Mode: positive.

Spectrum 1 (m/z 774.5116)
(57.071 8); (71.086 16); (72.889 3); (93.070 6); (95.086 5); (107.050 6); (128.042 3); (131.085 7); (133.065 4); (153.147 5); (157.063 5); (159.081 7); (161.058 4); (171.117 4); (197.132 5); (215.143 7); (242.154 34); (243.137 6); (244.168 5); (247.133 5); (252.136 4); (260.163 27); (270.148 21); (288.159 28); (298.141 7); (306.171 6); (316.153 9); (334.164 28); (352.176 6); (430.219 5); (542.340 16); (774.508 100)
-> Low-mass fragments fit 171.117 C13H15+, 131.085 C10H11+, 95.086 C7H11+, 93.070 C7H9+, 71.086 C5H11+, 57.071 C4H9+. Formula: undetermined. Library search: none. Observed at 9.7 min.

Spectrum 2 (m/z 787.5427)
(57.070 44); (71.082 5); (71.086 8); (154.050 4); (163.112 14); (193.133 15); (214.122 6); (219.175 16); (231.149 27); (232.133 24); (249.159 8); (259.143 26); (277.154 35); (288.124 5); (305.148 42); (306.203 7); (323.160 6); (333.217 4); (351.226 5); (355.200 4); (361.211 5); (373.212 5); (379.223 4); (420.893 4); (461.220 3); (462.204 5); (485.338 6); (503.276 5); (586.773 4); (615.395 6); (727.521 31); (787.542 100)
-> Losses from the precursor: C2H4O2 to 727.521. Low-mass fragments fit 71.086 C5H11+, 57.070 C4H9+. Formula: undetermined. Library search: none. Observed at 9.7 min.

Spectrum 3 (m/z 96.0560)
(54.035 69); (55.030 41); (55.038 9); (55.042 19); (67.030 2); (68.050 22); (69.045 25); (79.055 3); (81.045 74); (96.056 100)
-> Ion formula probably C4H6N3+. Estimated probability 0.70. Observed at 9.7 min.
Peaks:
  54.035 = C3H4N+ loss of CH2N2
  55.030 = C2H3N2+ loss of C2H3N
  69.045 = C3H5N2+ loss of HCN
  96.056 = precursor
Possible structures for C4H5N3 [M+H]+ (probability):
  2-aminopyrimidine, Nc1ncccn1, p=0.14
  something else, p=0.86

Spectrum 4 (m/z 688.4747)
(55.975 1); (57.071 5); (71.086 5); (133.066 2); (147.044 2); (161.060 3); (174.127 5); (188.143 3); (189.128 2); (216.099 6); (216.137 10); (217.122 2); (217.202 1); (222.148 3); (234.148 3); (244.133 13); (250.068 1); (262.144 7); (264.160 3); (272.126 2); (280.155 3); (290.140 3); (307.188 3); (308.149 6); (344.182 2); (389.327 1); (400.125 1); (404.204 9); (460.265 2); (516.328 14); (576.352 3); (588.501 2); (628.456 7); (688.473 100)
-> Losses from the precursor: C2H4O2 to 628.456. Low-mass fragments fit 71.086 C5H11+, 57.071 C4H9+. Formula: undetermined. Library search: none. Observed at 9.7 min.

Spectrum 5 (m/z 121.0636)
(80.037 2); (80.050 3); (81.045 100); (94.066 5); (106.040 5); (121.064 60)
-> Low-mass fragments fit 81.045 C4H5N2+. Formula: undetermined. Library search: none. Observed at 9.8 min.

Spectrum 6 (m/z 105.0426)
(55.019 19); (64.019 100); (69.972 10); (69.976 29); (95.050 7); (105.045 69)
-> Ion formula probably C6H5N2+. Estimated probability 0.78. Observed at 9.8 min.
Peaks:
  64.019 = C4H2N+ loss of C2H3N
  105.045 = precursor

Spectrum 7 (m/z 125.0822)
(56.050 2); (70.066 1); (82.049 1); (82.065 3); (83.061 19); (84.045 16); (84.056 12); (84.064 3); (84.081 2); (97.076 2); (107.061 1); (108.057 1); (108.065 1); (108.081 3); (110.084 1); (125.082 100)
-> Low-mass fragments fit 108.081 C7H10N+, 97.076 C5H9N2+, 84.081 C5H10N+, 84.045 C4H6NO+, 83.061 C4H7N2+, 82.065 C5H8N+, 70.066 C4H8N+, 56.050 C3H6N+. Commonly read as 84.045 (glutamate or glutamine fragment), though other structures fit. Formula: undetermined. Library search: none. Observed at 9.8 min.

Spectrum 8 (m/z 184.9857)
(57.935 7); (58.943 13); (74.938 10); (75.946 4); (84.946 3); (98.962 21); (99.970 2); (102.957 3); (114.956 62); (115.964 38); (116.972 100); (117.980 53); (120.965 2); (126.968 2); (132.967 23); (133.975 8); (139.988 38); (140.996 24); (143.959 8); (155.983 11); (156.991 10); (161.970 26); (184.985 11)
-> Likely inorganic or metal-containing ion. Estimated probability 0.80. Observed at 9.8 min.

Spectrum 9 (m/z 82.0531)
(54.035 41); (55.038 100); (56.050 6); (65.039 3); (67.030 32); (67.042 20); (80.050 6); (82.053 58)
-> Low-mass fragments fit 67.030 C3H3N2+, 54.035 C3H4N+. Formula: undetermined. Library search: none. Observed at 9.8 min.

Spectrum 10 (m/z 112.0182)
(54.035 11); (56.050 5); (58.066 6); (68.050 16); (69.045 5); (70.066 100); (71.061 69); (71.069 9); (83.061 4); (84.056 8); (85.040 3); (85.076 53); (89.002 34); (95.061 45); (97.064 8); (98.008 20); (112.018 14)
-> Formula: undetermined. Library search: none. Observed at 9.8 min.

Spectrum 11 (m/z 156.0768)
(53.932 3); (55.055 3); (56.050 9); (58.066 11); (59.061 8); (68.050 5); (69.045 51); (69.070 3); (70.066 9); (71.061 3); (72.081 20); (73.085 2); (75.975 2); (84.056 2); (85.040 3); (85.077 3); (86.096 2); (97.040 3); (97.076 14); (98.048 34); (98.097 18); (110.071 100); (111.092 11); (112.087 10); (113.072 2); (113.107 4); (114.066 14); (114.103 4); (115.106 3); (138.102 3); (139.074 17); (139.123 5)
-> [M+H]+ of C6H9N3O2, probably histidine, NC(Cc1c[nH]cn1)C(=O)O. Estimated probability 0.75. Observed at 9.8 min.
Peaks:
  56.050 = C3H6N+ loss of C3H4N2O2
  58.066 = C3H8N+ loss of C3H2N2O2
  59.061 = C2H7N2+ loss of C4H3NO2
  68.050 = C4H6N+ loss of C2H4N2O2
  69.045 = C3H5N2+ loss of C3H5NO2
  70.066 = C4H8N+ loss of C2H2N2O2
  72.081 = C4H10N+ loss of C2N2O2
  97.076 = C5H9N2+ loss of CHNO2
  110.071 = C5H8N3+ histidine immonium
  112.087 = C5H10N3+ loss of CO2
  114.066 = C4H8N3O+ loss of C2H2O
  139.074 = C6H9N3O+•
Possible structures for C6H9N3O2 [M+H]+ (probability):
  histidine, NC(Cc1c[nH]cn1)C(=O)O, p=0.75
  something else, p=0.25

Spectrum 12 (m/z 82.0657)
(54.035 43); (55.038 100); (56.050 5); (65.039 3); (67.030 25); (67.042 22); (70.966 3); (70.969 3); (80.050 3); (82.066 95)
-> Likely formula C5H7N ([M+H]+, ion C5H8N+). Observed at 9.8 min.

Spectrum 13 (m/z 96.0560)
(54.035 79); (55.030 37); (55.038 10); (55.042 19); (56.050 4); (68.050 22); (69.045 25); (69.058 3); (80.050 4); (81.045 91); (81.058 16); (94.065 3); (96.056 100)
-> Ion formula probably C4H6N3+. Estimated probability 0.70. Observed at 9.9 min.
Peaks:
  54.035 = C3H4N+ loss of CH2N2
  55.030 = C2H3N2+ loss of C2H3N
  69.045 = C3H5N2+ loss of HCN
  96.056 = precursor
Possible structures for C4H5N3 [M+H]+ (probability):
  2-aminopyrimidine, Nc1ncccn1, p=0.14
  something else, p=0.86

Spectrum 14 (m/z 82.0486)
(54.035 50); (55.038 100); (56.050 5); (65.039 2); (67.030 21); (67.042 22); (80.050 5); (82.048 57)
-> Losses from the precursor: HCN to 55.038. Formula: undetermined. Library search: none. Observed at 9.9 min.

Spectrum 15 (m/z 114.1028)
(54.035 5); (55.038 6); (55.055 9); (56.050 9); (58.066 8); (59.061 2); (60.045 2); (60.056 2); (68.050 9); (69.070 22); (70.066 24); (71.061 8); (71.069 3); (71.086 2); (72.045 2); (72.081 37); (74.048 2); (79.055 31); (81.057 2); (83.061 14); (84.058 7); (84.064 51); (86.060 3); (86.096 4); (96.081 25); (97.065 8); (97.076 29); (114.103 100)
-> Ion formula probably C5H12N3+. Estimated probability 0.78. Observed at 9.9 min.
Peaks:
  54.035 = C3H4N+ loss of C2H8N2
  55.055 = C4H7+ loss of CH5N3
  56.050 = C3H6N+ loss of C2H6N2
  58.066 = C3H8N+ loss of C2H4N2
  59.061 = C2H7N2+ loss of C3H5N
  68.050 = C4H6N+ loss of CH6N2
  70.066 = C4H8N+ loss of CH4N2
  71.061 = C3H7N2+ loss of C2H5N
  72.081 = C4H10N+ loss of CH2N2
  83.061 = C4H7N2+ loss of CH5N
  97.076 = C5H9N2+ loss of NH3
  114.103 = precursor

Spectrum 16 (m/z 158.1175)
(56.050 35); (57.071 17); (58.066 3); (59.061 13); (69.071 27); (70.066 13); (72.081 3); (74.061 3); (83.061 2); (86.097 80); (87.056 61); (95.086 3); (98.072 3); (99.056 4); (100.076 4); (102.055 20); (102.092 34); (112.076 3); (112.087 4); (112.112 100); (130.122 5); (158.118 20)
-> Likely formula C8H15NO2 ([M+H]+, ion C8H16NO2+). Estimated probability 0.86. Observed at 10.0 min.
Peaks:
  56.050 = C3H6N+ loss of C5H10O2
  57.071 = C4H9+ loss of C4H7NO2
  69.071 = C5H9+ loss of C3H7NO2
  70.066 = C4H8N+ loss of C4H8O2
  86.097 = C5H12N+ loss of C3H4O2
  100.076 = C5H10NO+ loss of C3H6O
  102.055 = C4H8NO2+ loss of C4H8
  102.092 = C5H12NO+ loss of C3H4O
  112.112 = C7H14N+ loss of CH2O2
  130.122 = C7H16NO+ loss of CO
  158.118 = precursor
Possible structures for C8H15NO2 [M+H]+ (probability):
  2-(ethenylamino)-4-methylpentanoic acid, C=CNC(CC(C)C)C(=O)O, p=0.13
  2-methyl-4-(2-methylpropyl)-1,3-oxazolidin-5-one, CC(C)CC1NC(C)OC1=O, p=0.04
  something else, p=0.83

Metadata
Mass spectrometer: Q Exactive Plus
Method: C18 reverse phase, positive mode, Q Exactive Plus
Run type: blank
Project: Universtiy of Oklahoma USA soils 2019
